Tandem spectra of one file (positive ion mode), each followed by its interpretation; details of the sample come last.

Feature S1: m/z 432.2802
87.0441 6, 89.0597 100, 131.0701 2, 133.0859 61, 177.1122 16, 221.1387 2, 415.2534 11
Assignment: Likely Nonaethylene glycol, OCCOCCOCCOCCOCCOCCOCCOCCOCCO (C18H38O10, [M+NH4]+). Likely class: Organooxygen compounds. Estimated probability 0.88. RT 5.6 min.
Structure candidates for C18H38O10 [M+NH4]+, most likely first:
  Nonaethylene glycol, OCCOCCOCCOCCOCCOCCOCCOCCOCCO (88%)
  none of these (12%)
Assigned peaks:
  87.0441 = C4H7O2+
  89.0597 = C4H9O2+ (piece *CCOCCO)
  133.0859 = C6H13O3+ (piece *CCOCCOCCO)
  177.1122 = C8H17O4+ (piece *CCOCCOCCOCCO)
  415.2534 = C18H39O10+

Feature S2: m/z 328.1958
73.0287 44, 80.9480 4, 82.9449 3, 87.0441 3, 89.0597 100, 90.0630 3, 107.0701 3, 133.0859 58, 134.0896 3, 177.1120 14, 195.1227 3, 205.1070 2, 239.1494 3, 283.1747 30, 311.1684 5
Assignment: Likely O=COCCOCCOCCOCCOCCOCCO (C13H26O8, [M+NH4]+). Likely class: Carboxylic acids and derivatives. Estimated probability 0.75. RT 5.6 min.
Structure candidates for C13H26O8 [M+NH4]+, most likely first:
  O=COCCOCCOCCOCCOCCOCCO (75%)
  none of these (25%)
Assigned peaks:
  73.0287 = C3H5O2+
  89.0597 = C4H9O2+ (piece *CCOCCO)
  133.0859 = C6H13O3+ (piece *CCOCCOCCO)
  177.1120 = C8H17O4+ (piece *CCOCCOCCOCCO)
  283.1747 = C12H27O7+
  311.1684 = C13H27O8+

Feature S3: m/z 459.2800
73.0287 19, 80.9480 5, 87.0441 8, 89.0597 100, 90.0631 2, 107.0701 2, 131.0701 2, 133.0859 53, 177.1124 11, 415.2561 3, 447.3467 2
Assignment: [M+H]+ of C20H42O11; best candidate, uncertain: decaethylene glycol, OCCOCCOCCOCCOCCOCCOCCOCCOCCOCCO. Likely class: Organooxygen compounds. Estimated probability 0.67. RT 5.6 min.
Structure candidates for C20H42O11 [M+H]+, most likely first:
  decaethylene glycol, OCCOCCOCCOCCOCCOCCOCCOCCOCCOCCO (67%)
  none of these (33%)
Assigned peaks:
  73.0287 = C3H5O2+
  87.0441 = C4H7O2+
  89.0597 = C4H9O2+
  133.0859 = C6H13O3+
  177.1124 = C8H17O4+

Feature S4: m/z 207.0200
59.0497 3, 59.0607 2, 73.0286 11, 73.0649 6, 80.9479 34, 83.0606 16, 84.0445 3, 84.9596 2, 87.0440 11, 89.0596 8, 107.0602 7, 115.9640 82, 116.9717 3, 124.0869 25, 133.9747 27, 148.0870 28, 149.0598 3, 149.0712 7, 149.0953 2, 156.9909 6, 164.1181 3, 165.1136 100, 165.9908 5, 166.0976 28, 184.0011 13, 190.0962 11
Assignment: Formula: undetermined. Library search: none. RT 5.6 min.

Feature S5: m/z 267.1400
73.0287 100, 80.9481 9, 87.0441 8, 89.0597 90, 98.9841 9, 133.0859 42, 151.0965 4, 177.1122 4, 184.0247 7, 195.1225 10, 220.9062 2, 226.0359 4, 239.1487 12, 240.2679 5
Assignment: Low-mass fragments fit 89.0597 C4H9O2+, 87.0441 C4H7O2+, 73.0287 C3H5O2+. Possible markers: 89.0597 (polyethylene glycol unit). Formula: undetermined. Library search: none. RT 5.7 min.

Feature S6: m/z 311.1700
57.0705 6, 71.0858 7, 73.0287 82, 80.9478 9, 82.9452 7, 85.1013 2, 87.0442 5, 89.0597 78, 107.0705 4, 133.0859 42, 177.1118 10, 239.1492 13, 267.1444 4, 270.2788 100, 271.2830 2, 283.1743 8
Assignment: Best ion formula, uncertain: C13H27O8+. Estimated probability 0.90. RT 5.7 min.
Assigned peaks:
  57.0705 = C4H9+
  71.0858 = C5H11+
  73.0287 = C3H5O2+
  87.0442 = C4H7O2+
  89.0597 = C4H9O2+
  133.0859 = C6H13O3+
  177.1118 = C8H17O4+
  239.1492 = C10H23O6+
  283.1743 = C12H27O7+

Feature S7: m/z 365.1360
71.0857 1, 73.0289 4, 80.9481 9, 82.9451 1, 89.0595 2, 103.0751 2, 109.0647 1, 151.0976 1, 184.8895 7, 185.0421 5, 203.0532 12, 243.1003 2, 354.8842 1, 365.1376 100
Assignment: Best ion formula, uncertain: C20H22NaO5+. This ion alone may not settle the call. RT 5.7 min.

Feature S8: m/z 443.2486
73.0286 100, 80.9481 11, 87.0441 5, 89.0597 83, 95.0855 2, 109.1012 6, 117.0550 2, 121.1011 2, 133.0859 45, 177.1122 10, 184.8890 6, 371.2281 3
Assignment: C19H39O11+; most likely C19H38O11 as [M+H]+. No structure assigned. Estimated probability 0.76. RT 5.7 min.
Structure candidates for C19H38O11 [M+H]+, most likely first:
  O=COCCOCCOCCOCCOCCOCCOCCOCCOCCO (in silico) (17%)
  O=C(O)CCOCCOCCOCCOCCOCCOCCOCCOCCO (5%)
  none of these (78%)
Assigned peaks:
  73.0286 = C3H5O2+
  87.0441 = C4H7O2+
  89.0597 = C4H9O2+
  109.1012 = C8H13+
  133.0859 = C6H13O3+
  177.1122 = C8H17O4+

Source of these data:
Source given for the study: environmental samples
Instrument: Q Exactive
Preparation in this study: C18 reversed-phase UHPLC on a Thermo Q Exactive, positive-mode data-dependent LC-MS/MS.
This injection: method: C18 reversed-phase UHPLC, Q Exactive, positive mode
Title: EMP 500 Metabolomics
Repository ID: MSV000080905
